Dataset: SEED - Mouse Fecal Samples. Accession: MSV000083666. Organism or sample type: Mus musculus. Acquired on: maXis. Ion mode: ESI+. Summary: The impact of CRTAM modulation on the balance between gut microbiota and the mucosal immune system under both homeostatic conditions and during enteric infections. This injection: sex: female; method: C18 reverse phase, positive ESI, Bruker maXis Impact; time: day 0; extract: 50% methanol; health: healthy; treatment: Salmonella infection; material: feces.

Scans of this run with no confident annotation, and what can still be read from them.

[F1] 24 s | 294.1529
276.140 98 C12H22NO6+ (loss of H2O)
258.132 153 C12H20NO5+ (loss of 2 H2O)
230.137 468 C11H20NO4+ (loss of CH2O2 + H2O)
212.125 151 C11H18NO3+ (loss of CH6O4)
166.071 999 C5H12NO5+
165.053 133 C9H9O3+
163.085 74
162.074 67 C6H12NO4+
161.068 103
149.044 214 C5H9O5+
136.075 283 C8H10NO+
130.049 116 C5H8NO3+
123.042 71 C7H7O2+
122.069 78
120.079 228 C8H10N+
119.046 95
110.069 69
84.044 65 C4H6NO+
Assignment: Ion C12H24NO7+, likely [M+H]+ of C12H23NO7; structure open. A better scan would help confirm this.

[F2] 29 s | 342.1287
215.140 83
199.069 81 C8H11N2O4+
196.059 306 C9H10NO4+
181.097 166 C9H13N2O2+
181.060 481 C8H9N2O3+
166.085 79 C9H12NO2+
154.047 57 C7H8NO3+
151.035 100
139.048 188 C6H7N2O2+
136.075 127 C8H10NO+
120.080 186 C8H10N+
117.072 87
116.069 999 C5H10NO2+
113.073 57
110.069 107 C5H8N3+
88.039 118 C3H6NO2+
84.043 133 C4H6NO+
70.065 180 C4H8N+
Assignment: Ion C14H20N3O7+, likely [M+H]+ of C14H19N3O7; structure open.
Possible structures (probability): O=C(O)CC(NC(=O)C1CCC(=O)N1)C(=O)N1CCCC1C(=O)O as [M+H]+ (in silico) (15%); Glu-Asp-Pro, NC(CCC(=O)O)C(=O)NC(CC(=O)O)C(=O)N1CCCC1C(=O)O as [M+H-H2O]+ (5%); not listed (80%)

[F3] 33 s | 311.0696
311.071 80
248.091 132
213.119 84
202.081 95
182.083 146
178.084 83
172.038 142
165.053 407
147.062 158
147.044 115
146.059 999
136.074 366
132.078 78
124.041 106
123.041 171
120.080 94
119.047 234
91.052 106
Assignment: Low-mass fragments fit 120.080 C8H10N+. Formula: undetermined. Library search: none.

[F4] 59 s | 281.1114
176.069 21
166.085 105 C9H12NO2+
144.082 24
131.046 21
130.065 34
121.082 114
120.079 999 C8H10N+
110.072 34
104.053 30
103.052 66 C8H7+
74.022 40 C2H4NO2+
70.027 44 C3H4NO+
Assignment: Tentatively beta-aspartyl-phenylalanine, NC(CC(=O)NC(Cc1ccccc1)C(=O)O)C(=O)O (C13H16N2O5, [M+H]+).
Possible structures for C13H16N2O5 [M+H]+ (probability): beta-aspartyl-phenylalanine, NC(CC(=O)NC(Cc1ccccc1)C(=O)O)C(=O)O (54%); Asp-Phe, NC(CC(=O)O)C(=O)NC(Cc1ccccc1)C(=O)O (6%); not listed (40%)

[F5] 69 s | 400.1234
340.099 32
269.127 30
220.058 301 C11H10NO4+
192.063 100 C10H10NO3+
188.033 87 C10H6NO3+
179.050 110
178.048 999 C9H8NO3+
176.069 658 C10H10NO2+
162.052 94
161.044 203 C6H9O5+
160.037 53 C9H6NO2+
147.043 31
130.067 35
115.956 68
Assignment: Best ion formula, uncertain: C17H22NO10+.

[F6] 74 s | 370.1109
240.018 51
204.064 132 C11H10NO3+
203.072 46
190.047 182 C10H8NO3+
187.103 51
186.053 60 C11H8NO2+
163.056 114
162.053 999 C9H8NO2+
162.028 46
156.072 58
136.075 75 C8H10NO+
Assignment: Best ion formula, uncertain: C16H20NO9+.

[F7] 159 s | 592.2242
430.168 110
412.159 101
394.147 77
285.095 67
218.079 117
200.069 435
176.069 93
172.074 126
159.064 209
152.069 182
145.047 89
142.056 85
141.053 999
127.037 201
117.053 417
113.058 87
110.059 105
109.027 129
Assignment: Mass differences fit C6H10O5 to 430.168, C6H12O6 to 412.159. Low-mass fragments fit 117.053 C5H9O3+. Tentative formulas, best first: C25H38NO15+ (score 0.49, explains 93%). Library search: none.

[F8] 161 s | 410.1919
252.104 78
251.101 655 C12H15N2O4+
250.114 82 C12H16N3O3+
233.091 160 C12H13N2O3+
206.080 162 C11H12NO3+
199.179 109 C11H23N2O+
191.080 116 C10H11N2O2+
188.068 116 C11H10NO2+
187.106 618 C8H15N2O3+
160.072 67
146.058 282 C9H8NO+
137.078 74
136.074 999 C8H10NO+
135.065 72
132.102 46 C6H14NO2+
86.095 202 C5H12N+
85.037 61
70.064 72 C4H8N+
Assignment: Ion C19H28N3O7+, likely [M+H]+ of C19H27N3O7; structure open. Class: Polypeptides.
Possible structures for C19H27N3O7 [M+H]+ (probability): Asp-Tyr-Ile, CCC(C)C(NC(=O)C(Cc1ccc(O)cc1)NC(=O)C(N)CC(=O)O)C(=O)O (10%); Asp-Tyr-Leu, CC(C)CC(NC(=O)C(Cc1ccc(O)cc1)NC(=O)C(N)CC(=O)O)C(=O)O (9%); not listed (81%)

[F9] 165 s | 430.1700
218.081 176 C12H12NO3+
200.069 259 C12H10NO2+
195.111 92
172.073 146 C11H10NO+
160.071 104
152.068 169 C8H10NO2+
145.048 144 C6H9O4+
143.080 93
142.055 98
141.053 999 C7H9O3+
134.059 109 C8H8NO+
127.036 249 C6H7O3+
120.079 147 C8H10N+
117.053 831 C5H9O3+
113.057 456
110.060 328 C6H8NO+
109.027 351 C6H5O2+
70.065 105 C4H8N+
Assignment: Ion C19H28NO10+, likely [M+H]+ of C19H27NO10; structure open.

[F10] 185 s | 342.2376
230.151 97 C15H20NO+
229.153 999 C11H21N2O3+
211.140 64
199.179 98 C11H23N2O+
199.069 52 C8H11N2O4+
185.165 87
183.145 184
167.076 41
151.040 51
147.042 115 C9H7O2+
129.098 57
116.069 199 C5H10NO2+
110.073 84
98.057 45
86.094 337
84.043 84 C4H6NO+
72.078 39
70.065 351 C4H8N+
Assignment: Ion C17H32N3O4+, likely [M+H]+ of C17H31N3O4; structure open.
Possible structures for C17H31N3O4 [M+H]+ (probability): diprotin A, CCC(C)C(N)C(=O)N1CCCC1C(=O)NC(C(=O)O)C(C)CC (19%); Leu-Pro-Ile, CCC(C)C(NC(=O)C1CCCN1C(=O)C(N)CC(C)C)C(=O)O (5%); Ile-Pro-Leu, CCC(C)C(N)C(=O)N1CCCC1C(=O)NC(CC(C)C)C(=O)O (4%); not listed (72%)

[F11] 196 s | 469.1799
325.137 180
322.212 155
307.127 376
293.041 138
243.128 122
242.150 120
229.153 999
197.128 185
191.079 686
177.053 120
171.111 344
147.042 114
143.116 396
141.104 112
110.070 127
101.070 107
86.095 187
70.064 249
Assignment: Mass differences fit C6H10O5 to 307.127. Low-mass fragments fit 101.070 C4H9N2O+, 86.095 C5H12N+, 70.064 C4H8N+. Often a marker: 86.095 (leucine or isoleucine immonium), 70.064 (proline immonium); isomers are possible. Formula: undetermined. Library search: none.

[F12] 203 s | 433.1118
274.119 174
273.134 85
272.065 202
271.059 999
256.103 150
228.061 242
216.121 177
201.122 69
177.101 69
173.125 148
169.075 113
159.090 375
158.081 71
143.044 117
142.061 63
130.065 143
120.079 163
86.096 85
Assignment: Mass differences fit C6H10O5 to 271.059. Low-mass fragments fit 130.065 C9H8N+, 86.096 C5H12N+. Formula: undetermined. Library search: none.

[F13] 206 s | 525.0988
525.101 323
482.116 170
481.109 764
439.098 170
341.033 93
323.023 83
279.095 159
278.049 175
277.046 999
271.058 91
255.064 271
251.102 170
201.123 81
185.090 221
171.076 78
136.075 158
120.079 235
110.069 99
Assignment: Mass differences fit C3H2O3 to 439.098. Formula: undetermined. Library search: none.

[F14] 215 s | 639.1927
493.133 64 C23H25O12+
361.116 126
344.090 36
332.084 186
331.080 999 C17H15O7+
263.138 38
251.122 65
230.077 244
209.074 42
208.068 55
207.063 580 C11H11O4+
202.085 47
181.048 167 C9H9O4+
177.055 35
175.038 214 C10H7O3+
167.070 39
147.042 57 C9H7O2+
120.080 66
Assignment: Ion C29H35O16+, likely [M+H]+ of C29H34O16; structure open. Class: Flavonoids.

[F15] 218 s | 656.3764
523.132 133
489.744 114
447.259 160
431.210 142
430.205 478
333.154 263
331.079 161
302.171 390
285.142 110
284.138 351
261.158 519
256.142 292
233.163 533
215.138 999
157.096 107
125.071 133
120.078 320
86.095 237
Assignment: Low-mass fragments fit 86.095 C5H12N+. Often a marker: 86.095 (leucine or isoleucine immonium); isomers are possible. Formula: undetermined. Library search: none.

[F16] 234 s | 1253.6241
633.401 77
615.389 142
597.379 81
571.401 70
458.372 160
457.367 489 C30H49O3+
440.359 306
439.356 999 C30H47O2+
423.359 77 C30H47O+
422.349 177
421.346 590
381.314 93 C27H41O+
163.059 150 C6H11O5+
147.064 126 C6H11O4+
145.048 101 C6H9O4+
141.017 90 C6H5O4+
133.048 77 C5H9O4+
129.053 79 C6H9O3+
Assignment: [M+H]+ of C59H96O28; a weak lead is CC1OC(OC2C(OC3C(OC4CCC5(C)C(CCC6(C)C5CC=C5C7CC(C)(C)C(O)C(OC8OCC(O)C(OC9OC(CO)C(O)C(O)C9O)C8O)C7(C)CCC56C)C4(C)CO)OC(C(=O)O)C(O)C3O)OC(CO)C(O)C2O)C(O)C(O)C1O or something close to it. Class: Prenol lipids.

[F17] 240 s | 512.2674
477.256 63
476.243 198 C26H38NO5S+ (loss of 2 H2O)
458.234 74 C26H36NO4S+ (loss of 3 H2O)
352.237 83
351.232 301
334.224 118
333.220 434
315.211 93
293.190 54 C18H29OS+
227.141 123 C16H19O+
215.141 57 C15H19O+
210.134 147
209.132 999 C16H17+
208.060 71
199.146 91 C15H19+
183.115 57 C14H15+
126.021 194 C2H8NO3S+
119.084 71 C9H11+
Assignment: Ion C26H42NO7S+, likely [M+H]+ of C26H41NO7S; structure open. Class: Steroids and steroid derivatives.
Possible structures for C26H41NO7S [M+H]+ (probability): CC(CCC(=O)NCCS(=O)(=O)O)C1CCC2C3C(O)CC4=CC(=O)CCC4(C)C3CC(O)C12C (in silico) (11%); not listed (89%)

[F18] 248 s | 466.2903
466.291 999 C24H40N3O6+ precursor
463.192 63
423.303 66
422.301 243 C23H40N3O4+ (loss of CO2)
421.287 125
420.287 447
287.176 46 C22H23+
177.054 104 C10H9O3+
156.076 409 C6H10N3O2+
149.132 70 C11H17+
147.116 59 C11H15+
133.097 68
125.092 59
121.099 62 C9H13+
110.069 321 C5H8N3+
105.068 54 C8H9+
91.053 58 C7H7+
83.085 95 C6H11+
Assignment: Best ion formula, uncertain: C24H40N3O6+.

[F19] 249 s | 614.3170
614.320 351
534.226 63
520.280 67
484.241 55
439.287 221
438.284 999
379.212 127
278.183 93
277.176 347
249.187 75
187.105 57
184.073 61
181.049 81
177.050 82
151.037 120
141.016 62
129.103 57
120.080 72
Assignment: Mass differences fit C6H8O6 to 438.284. Low-mass fragments fit 120.080 C8H10N+. Formula: undetermined. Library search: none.

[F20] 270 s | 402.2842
402.285 999 C21H40NO6+ precursor
325.201 114
241.178 83 C14H25O3+
199.167 83 C12H23O2+
181.157 121 C12H21O+
164.150 56
163.147 340 C12H19+
156.144 70
155.141 475 C10H19O+
144.100 182 C7H14NO2+
137.131 289 C10H17+
135.115 62 C10H15+
121.101 120 C9H13+
107.082 73
95.084 194 C7H11+
93.068 84 C7H9+
85.027 96 C4H5O2+
81.068 167 C6H9+
Assignment: Ion C21H40NO6+, likely [M+H]+ of C21H39NO6; structure open.

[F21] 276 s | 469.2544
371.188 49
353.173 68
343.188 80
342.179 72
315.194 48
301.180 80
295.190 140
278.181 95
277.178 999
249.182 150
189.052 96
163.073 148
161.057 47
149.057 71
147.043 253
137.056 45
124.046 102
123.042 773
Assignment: Tentative formulas, best first: C23H37N2O8+ (score 0.10, explains 97%). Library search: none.

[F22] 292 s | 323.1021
323.099 28 C18H15N2O4+ precursor
309.086 37
291.084 30
281.090 100 C16H13N2O3+ (loss of C2H2O)
264.082 146
263.080 999 C16H11N2O2+ (loss of C2H4O2)
241.049 23
239.073 37
235.086 90 C15H11N2O+ (loss of C3H4O3)
234.080 69
218.077 32
217.075 33
207.088 77
206.082 181
205.075 50 C14H9N2+
180.078 33
117.068 25
Assignment: Tentatively COC(=O)c1cc2c([nH]c3ccccc32)c(-c2ccc(CO)o2)n1 (C18H14N2O4, [M+H]+).
Possible structures for C18H14N2O4 [M+H]+ (probability): COC(=O)c1cc2c([nH]c3ccccc32)c(-c2ccc(CO)o2)n1 (62%); not listed (38%)

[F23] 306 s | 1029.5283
599.398 57 C29H59O12+
581.387 61 C29H57O11+
537.202 67
425.373 53 C30H49O+
424.365 427
423.360 999 C30H47O+
405.351 196
365.321 118
229.192 74 C17H25+
217.195 68 C16H25+
203.178 69 C15H23+
163.060 65 C6H11O5+
159.028 66 C6H7O5+
147.062 90 C6H11O4+
141.016 112 C6H5O4+
129.055 76
111.041 65
85.027 52 C4H5O2+
Assignment: Likely Pisumsaponin I, CC1OC(OC2C(OC3C(OC4CCC5(C)C(CCC6(C)C5CC=C5C7CC(C)(C)CC(OC(=O)CC(=O)O)C7(C)CCC56C)C4(C)CO)OC(C(=O)O)C(O)C3O)OC(CO)C(O)C2O)C(O)C(O)C1O or a close isomer (C51H80O21, [M+H]+). Class: Prenol lipids.
Possible structures for C51H80O21 [M+H]+ (probability): 3-(4'O-Malonyl)Rha(1-2)Gal(1-2)GluA-Soyasaponenol B( NMR), CC1OC(OC2C(OC3C(OC4CCC5(C)C(CCC6(C)C5CC=C5C7CC(C)(C)CC(O)C7(C)CCC56C)C4(C)CO)OC(C(=O)O)C(O)C3O)OC(CO)C(O)C2O)C(O)C(O)C1OC(=O)CC(=O)O (30%); Pisumsaponin I, CC1OC(OC2C(OC3C(OC4CCC5(C)C(CCC6(C)C5CC=C5C7CC(C)(C)CC(OC(=O)CC(=O)O)C7(C)CCC56C)C4(C)CO)OC(C(=O)O)C(O)C3O)OC(CO)C(O)C2O)C(O)C(O)C1O (15%); not listed (55%)

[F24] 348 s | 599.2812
599.279 121 C31H44NaO10+ precursor
425.257 51
424.252 297
423.250 999
421.242 34
273.182 29
215.178 24
205.122 25
199.019 35
181.079 28
165.088 73 C8H14NaO2+
Assignment: Best ion formula, uncertain: C31H44NaO10+. A better scan would help confirm this.

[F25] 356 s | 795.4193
440.359 274
439.356 999 C30H47O2+
393.351 127 C29H45+
263.038 294 C9H11O9+
250.187 75
249.184 357 C16H25O2+
247.169 73 C16H23O2+
245.026 132 C9H9O8+
217.034 119 C8H9O7+
205.193 182 C15H25+
204.181 132
203.178 792 C15H23+
192.181 189
191.178 784 C14H23+
189.162 135 C14H21+
177.037 112 C6H9O6+
159.027 431 C6H7O5+
141.017 469 C6H5O4+
Assignment: [M+H]+ of C41H62O15; a weak lead is Betavulgaroside IV, CC1(C)CCC2(C(=O)O)CCC3(C)C(=CCC4C5(C)CCC(OC6OC(C(=O)O)C(O)C(OC(OCC(=O)O)C(O)C(=O)O)C6O)C(C)(C)C5CCC43C)C2C1 or something close to it.
Possible structures for C41H62O15 [M+H]+ (probability): Betavulgaroside IV, CC1(C)CCC2(C(=O)O)CCC3(C)C(=CCC4C5(C)CCC(OC6OC(C(=O)O)C(O)C(OC(OCC(=O)O)C(O)C(=O)O)C6O)C(C)(C)C5CCC43C)C2C1 (69%); not listed (31%)
